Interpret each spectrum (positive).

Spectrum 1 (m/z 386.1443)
(57.0705 89) = C4H9+
(74.0970 999) = C4H12N+
(135.0798 51) = C9H11O+
(136.0392 46) = C7H6NO2+
(137.0591 56) = C8H9O2+
(141.9903 45)
(202.0907 60)
(218.7921 254)
(231.0631 51)
(245.0819 51) = C14H13O4+ (loss of C3H11NO5)
(305.1008 49)
(315.0859 69)
(333.0951 70)
(351.1073 60) = C17H19O8+ (loss of H2O + NH3)
(386.1411 61) = C17H24NO9+ (precursor)
-> Tentative composition C17H24NO9+. This ion alone may not settle the call. Confidence 0.83. tR 113 s.

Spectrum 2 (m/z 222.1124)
(96.0808 26) = C6H10N+ (loss of C6H6O3)
(108.0809 27) = C7H10N+ (loss of C5H6O3)
(132.0806 25) = C9H10N+ (loss of C3H6O3)
(148.0755 31) = C9H10NO+ (loss of C3H6O2)
(148.1115 39) = C10H14N+ (loss of C2H2O3)
(153.9806 25)
(161.0840 119) = C10H11NO+•
(162.0910 83) = C10H12NO+ (loss of C2H4O2)
(164.1420 31)
(176.0702 48) = C10H10NO2+ (loss of C2H6O)
(176.1067 330) = C11H14NO+ (loss of CH2O2)
(178.0485 27)
(178.0853 43)
(180.0667 25) = C9H10NO3+ (loss of C3H6)
(189.0771 25)
(190.0858 76) = C11H12NO2+ (loss of CH4O)
(194.0794 41)
(204.0654 47)
(204.1017 458) = C12H14NO2+ (loss of H2O)
(204.1368 30)
(205.0979 22)
(222.1120 999) = C12H16NO3+ (precursor)
-> C12H16NO3+; most likely C12H15NO3 as [M+H]+. No structure assigned. Confidence 0.89. tR 113 s.

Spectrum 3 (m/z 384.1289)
(57.0706 110) = C4H9+
(60.0812 54) = C3H10N+
(74.0970 999) = C4H12N+
(150.0930 57)
(178.0867 61) = C10H12NO2+
(179.0696 65)
(205.8652 58)
(274.1097 62)
(302.0669 84) = C15H12NO6+ (loss of C2H10O3)
(320.1145 133) = C16H18NO6+ (loss of CH2O2 + H2O)
(348.1090 105) = C17H18NO7+ (loss of 2 H2O)
(366.1192 101) = C17H20NO8+ (loss of H2O)
(374.9791 65)
-> C17H22NO9+; most likely C17H21NO9 as [M+H]+. No structure assigned. A better scan would help confirm this. Confidence 0.77. tR 114 s.
Structure candidates for C17H21NO9 [M+H]+, most likely first: CC(=O)OC1C(=O)NC2OC(=O)C34CC(=O)OC3C(O)C(O)(C(C)(C)C)C214: 12%; something else: 88%

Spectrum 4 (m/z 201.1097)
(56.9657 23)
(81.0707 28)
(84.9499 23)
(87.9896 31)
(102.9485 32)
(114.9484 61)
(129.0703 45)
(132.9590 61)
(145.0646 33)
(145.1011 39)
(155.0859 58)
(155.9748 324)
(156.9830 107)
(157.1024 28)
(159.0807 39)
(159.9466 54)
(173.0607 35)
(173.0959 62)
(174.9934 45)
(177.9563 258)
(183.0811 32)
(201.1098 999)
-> Unassigned. tR 114 s.

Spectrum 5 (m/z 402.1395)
(57.0704 107) = C4H9+
(66.9712 45)
(74.0970 999) = C4H12N+
(104.0442 49)
(110.0605 52) = C6H8NO+
(161.0961 63) = C11H13O+
(201.0920 67) = C13H13O2+
(208.9672 55)
(219.8798 219)
(270.2116 61)
(321.0966 76)
(322.1838 56)
(349.0904 62)
-> Tentative composition C17H24NO10+. This ion alone may not settle the call. Confidence 0.86. tR 114 s.

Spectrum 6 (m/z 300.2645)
(74.0970 141) = C4H12N+
(96.0812 88) = C6H10N+
(114.0916 75) = C6H12NO+ (loss of C10H22N2O)
(209.1647 161)
(227.1752 999) = C12H23N2O2+ (loss of C4H11N)
-> Tentative composition C16H34N3O2+. Confidence 0.67. tR 114 s.

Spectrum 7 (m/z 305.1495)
(74.0969 94) = C4H12N+
(86.0607 33)
(93.0697 38)
(105.0703 45) = C8H9+
(106.9605 27)
(131.0853 26)
(133.1013 33)
(136.0761 45) = C8H10NO+ (loss of C8H11NO3)
(137.0586 36)
(145.0640 58)
(145.1011 50) = C11H13+ (loss of C5H8N2O4)
(147.0814 29)
(153.0539 29)
(157.1015 40) = C12H13+ (loss of C4H8N2O4)
(159.0803 54) = C11H11O+ (loss of C5H10N2O3)
(161.1101 31)
(171.0805 32)
(173.0961 67) = C12H13O+ (loss of C4H8N2O3)
(185.0951 55)
(200.1065 29)
(216.1381 40) = C14H18NO+ (loss of C2H3NO3)
(230.1051 61)
(231.1111 63)
(241.1300 50)
(245.0429 33)
(245.0870 25)
(259.0989 59)
(259.1092 39)
(259.1441 993) = C15H19N2O2+ (loss of CH2O2)
(261.1249 33)
(277.1165 45)
(287.1000 105)
(287.1377 81)
(305.1512 999) = C16H21N2O4+ (precursor)
-> C16H21N2O4+; most likely C16H20N2O4 as [M+H]+. No structure assigned. Confidence 0.74. tR 114 s.

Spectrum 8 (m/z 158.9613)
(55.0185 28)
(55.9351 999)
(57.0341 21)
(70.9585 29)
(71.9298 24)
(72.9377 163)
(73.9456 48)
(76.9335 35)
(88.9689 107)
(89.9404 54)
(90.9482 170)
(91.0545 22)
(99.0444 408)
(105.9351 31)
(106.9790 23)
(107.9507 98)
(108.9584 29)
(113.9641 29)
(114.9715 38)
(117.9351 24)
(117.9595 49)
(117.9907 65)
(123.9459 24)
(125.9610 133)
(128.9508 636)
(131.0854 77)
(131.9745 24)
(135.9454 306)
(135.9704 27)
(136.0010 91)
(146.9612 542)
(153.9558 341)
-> Reads as inorganic or metal-containing ion. Confidence 0.80. tR 115 s.

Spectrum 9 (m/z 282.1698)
(62.0028 27) = C4N+
(69.0703 25) = C5H9+
(74.0969 98) = C4H12N+
(84.0812 55) = C5H10N+ (loss of C10H14O4)
(95.0857 39) = C7H11+ (loss of C8H13NO4)
(110.0606 51) = C6H8NO+ (loss of C9H16O3)
(124.0759 36) = C7H10NO+ (loss of C8H14O3)
(127.0391 28) = C6H7O3+ (loss of C9H17NO)
(134.0961 31) = C9H12N+ (loss of C6H12O4)
(147.0799 42) = C10H11O+ (loss of C5H13NO3)
(148.0755 34) = C9H10NO+ (loss of C6H14O3)
(162.0917 39) = C10H12NO+ (loss of C5H12O3)
(176.1074 43) = C11H14NO+ (loss of C4H10O3)
(178.0866 31) = C10H12NO2+ (loss of C5H12O2)
(190.0856 38)
(192.1014 30) = C11H14NO2+ (loss of C4H10O2)
(194.1182 28) = C11H16NO2+ (loss of C4H8O2)
(204.1019 40) = C12H14NO2+ (loss of C3H10O2)
(208.0988 36)
(218.0403 30)
(218.0812 43)
(222.1486 114) = C13H20NO2+ (loss of C2H4O2)
(236.0916 103)
(236.1653 56) = C14H22NO2+ (loss of CH2O2)
(238.1106 29)
(246.0771 52)
(246.1111 58)
(250.1043 51)
(264.0865 116)
(264.1234 120)
(282.1695 999) = C15H24NO4+ (precursor)
-> C15H24NO4+; most likely C15H23NO4 as [M+H]+. No structure assigned. Confidence 0.77. tR 115 s.

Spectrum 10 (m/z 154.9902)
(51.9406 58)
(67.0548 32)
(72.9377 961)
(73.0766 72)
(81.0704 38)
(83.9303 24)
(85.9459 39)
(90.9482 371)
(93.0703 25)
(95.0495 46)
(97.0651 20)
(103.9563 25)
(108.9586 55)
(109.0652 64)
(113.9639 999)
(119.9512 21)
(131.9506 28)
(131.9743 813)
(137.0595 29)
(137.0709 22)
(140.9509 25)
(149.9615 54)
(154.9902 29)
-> Reads as inorganic or metal-containing ion. Confidence 0.80. tR 117 s.

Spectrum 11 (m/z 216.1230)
(54.9785 21)
(55.0550 34)
(57.9897 24)
(58.0658 44) = C3H8N+ (loss of C7H10O4)
(59.0498 999) = C3H7O+ (loss of C7H11NO3)
(67.0548 30)
(83.0495 32)
(84.0452 35)
(87.0810 144) = C5H11O+ (loss of C5H7NO3)
(89.0598 24)
(96.0808 51) = C6H10N+ (loss of C4H8O4)
(97.0652 126) = C6H9O+ (loss of C4H9NO3)
(98.0602 125) = C5H8NO+ (loss of C5H10O3)
(99.0118 25)
(99.0442 36)
(100.0762 204) = C5H10NO+ (loss of C5H8O3)
(111.0803 68) = C7H11O+ (loss of C3H7NO3)
(113.0592 30)
(114.0911 34)
(124.0755 134) = C7H10NO+ (loss of C3H8O3)
(125.0597 177) = C7H9O2+ (loss of C3H9NO2)
(130.0863 44) = C6H12NO2+ (loss of C4H6O2)
(133.9285 31)
(138.0919 36)
(139.0752 158) = C8H11O2+ (loss of C2H7NO2)
(140.0694 24)
(142.0863 139) = C7H12NO2+ (loss of C3H6O2)
(151.9372 47)
(156.1021 175) = C8H14NO2+ (loss of C2H4O2)
(157.0860 388) = C8H13O3+ (loss of C2H5NO)
(166.0864 29)
(184.0969 35)
(188.0709 30)
(198.1127 38)
-> C10H18NO4+; most likely C10H17NO4 as [M+H]+. No structure assigned. Confidence 0.85. tR 117 s.

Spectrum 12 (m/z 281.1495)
(83.0494 46) = C5H7O+ (loss of C9H14N2O3)
(105.0699 66) = C8H9+ (loss of C6H12N2O4)
(107.0857 56) = C8H11+ (loss of C6H10N2O4)
(110.0599 64) = C6H8NO+ (loss of C8H13NO3)
(119.0856 48) = C9H11+ (loss of C5H10N2O4)
(124.0761 47) = C7H10NO+ (loss of C7H11NO3)
(133.0647 52) = C9H9O+ (loss of C5H12N2O3)
(135.0809 60) = C9H11O+ (loss of C5H10N2O3)
(137.0599 47) = C8H9O2+ (loss of C6H12N2O2)
(145.0644 50) = C10H9O+ (loss of C4H12N2O3)
(145.1011 72) = C11H13+ (loss of C3H8N2O4)
(147.0807 51) = C10H11O+ (loss of C4H10N2O3)
(150.0912 57) = C9H12NO+ (loss of C5H9NO3)
(161.0586 60)
(161.0956 61) = C11H13O+ (loss of C3H8N2O3)
(163.0875 46) = C9H11N2O+ (loss of C5H10O3)
(165.0898 50)
(174.0918 59) = C11H12NO+ (loss of C3H9NO3)
(175.0752 81) = C11H11O2+ (loss of C3H10N2O2)
(176.1069 50) = C11H14NO+ (loss of C3H7NO3)
(178.0872 51) = C10H12NO2+ (loss of C4H9NO2)
(189.0902 89)
(192.1013 75)
(217.0844 60)
(218.0806 71)
(219.1479 50)
(220.0953 46)
(220.9646 104)
(221.1286 53) = C12H17N2O2+ (loss of C2H4O2)
(246.1144 50)
(249.1233 85) = C13H17N2O3+ (loss of CH4O)
(263.1032 170)
(263.1388 222) = C14H19N2O3+ (loss of H2O)
(264.0859 59)
(266.9993 57)
(281.1495 999) = C14H21N2O4+ (precursor)
-> Tentative composition C14H21N2O4+. Confidence 0.59. tR 117 s.

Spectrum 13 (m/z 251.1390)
(59.0499 66) = C3H7O+ (loss of C10H12N2O2)
(91.0545 53) = C7H7+ (loss of C6H12N2O3)
(93.0703 64) = C7H9+ (loss of C6H10N2O3)
(95.0497 46) = C6H7O+ (loss of C7H12N2O2)
(107.0493 48) = C7H7O+ (loss of C6H12N2O2)
(107.0859 82) = C8H11+ (loss of C5H8N2O3)
(121.0650 55) = C8H9O+ (loss of C5H10N2O2)
(122.0604 121) = C7H8NO+ (loss of C6H11NO2)
(131.0858 65) = C10H11+ (loss of C3H8N2O3)
(135.0808 91) = C9H11O+ (loss of C4H8N2O2)
(138.0916 48) = C8H12NO+ (loss of C5H7NO2)
(140.0708 359) = C7H10NO2+ (loss of C6H9NO)
(145.0648 61) = C10H9O+ (loss of C3H10N2O2)
(149.0952 52)
(159.0803 82) = C11H11O+ (loss of C2H8N2O2)
(161.0600 40) = C10H9O2+ (loss of C3H10N2O)
(161.0957 66) = C11H13O+ (loss of C2H6N2O2)
(162.0911 70) = C10H12NO+ (loss of C3H7NO2)
(163.0754 92) = C10H11O2+ (loss of C3H8N2O)
(177.0897 70)
(178.0863 72) = C10H12NO2+ (loss of C3H7NO)
(191.0690 64)
(201.1021 55) = C12H13N2O+ (loss of CH6O2)
(205.0835 52)
(205.1009 47)
(206.0808 126) = C11H12NO3+ (loss of C2H7N)
(206.1171 57) = C12H16NO2+ (loss of CH3NO)
(207.1125 67) = C11H15N2O2+ (loss of C2H4O)
(215.0804 113)
(215.1194 47) = C13H15N2O+ (loss of 2 H2O)
(223.1072 92)
(233.0931 380)
(233.1293 256) = C13H17N2O2+ (loss of H2O)
(234.0757 48)
(234.1111 55)
(251.1394 999) = C13H19N2O3+ (precursor)
-> Ion formula C13H19N2O3+; adduct and structure open. Confidence 0.99. tR 118 s.

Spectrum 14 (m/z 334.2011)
(57.0705 15) = C4H9+
(58.0659 16) = C3H8N+
(69.0339 19) = C4H5O+
(74.0969 171) = C4H12N+
(103.8511 15)
(111.0446 19) = C6H7O2+
(118.0410 14)
(178.0866 13) = C10H12NO2+ (loss of C9H16O2)
(220.9873 28)
(288.0908 21)
(288.1272 21)
(316.1227 24)
(316.1594 27)
(334.2029 999) = C19H28NO4+ (precursor)
-> Tentative composition C19H28NO4+. Confidence 0.68. tR 118 s.

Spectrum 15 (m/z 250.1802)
(84.0812 15) = C5H10N+ (loss of C10H14O2)
(104.8536 13)
(105.0702 13) = C8H9+ (loss of C7H15NO2)
(111.0441 22) = C6H7O2+ (loss of C9H17N)
(121.8596 11)
(148.0762 15) = C9H10NO+ (loss of C6H14O)
(160.0748 12)
(162.0909 25) = C10H12NO+ (loss of C5H12O)
(162.1275 23) = C11H16N+ (loss of C4H8O2)
(176.0698 15)
(176.1065 21) = C11H14NO+ (loss of C4H10O)
(178.0868 12) = C10H12NO2+ (loss of C5H12)
(190.0862 23)
(204.1012 53)
(208.1330 136) = C12H18NO2+ (loss of C3H6)
(218.1175 18)
(222.1119 20)
(232.0951 76)
(232.1337 33)
(232.1687 13)
(250.1794 999) = C15H24NO2+ (precursor)
-> C15H24NO2+; most likely C15H23NO2 as [M+H]+. No structure assigned. Confidence 0.71. tR 118 s.

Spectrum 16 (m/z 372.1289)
(57.0707 63) = C4H9+
(74.0970 999)
(84.0443 62)
(109.0385 53)
(111.0449 57) = C6H7O2+
(143.0845 50)
(145.1702 54)
(149.0593 57) = C9H9O2+
(164.0698 50)
(176.0721 65)
(180.0644 61)
(208.0971 64) = C11H14NO3+ (loss of C5H8O6)
(220.0970 56) = C12H14NO3+ (loss of C4H8O6)
(263.0899 64)
(264.0884 55)
(273.0761 63) = C15H13O5+ (loss of CH9NO4)
(276.0847 53)
(280.0807 55)
(294.1022 48)
(303.3294 70)
(308.1162 59)
(309.0991 74)
(319.0804 84)
(336.0673 63)
(336.1059 65)
(337.0917 70) = C16H17O8+ (loss of H2O + NH3)
(354.1163 60)
(355.1023 82) = C16H19O9+ (loss of NH3)
(372.1305 160) = C16H22NO9+ (precursor)
-> Tentative composition C16H22NO9+. Confidence 0.77. tR 118 s.

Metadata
Source given for the study: environmental samples
Acquired on: Q Exactive
Sample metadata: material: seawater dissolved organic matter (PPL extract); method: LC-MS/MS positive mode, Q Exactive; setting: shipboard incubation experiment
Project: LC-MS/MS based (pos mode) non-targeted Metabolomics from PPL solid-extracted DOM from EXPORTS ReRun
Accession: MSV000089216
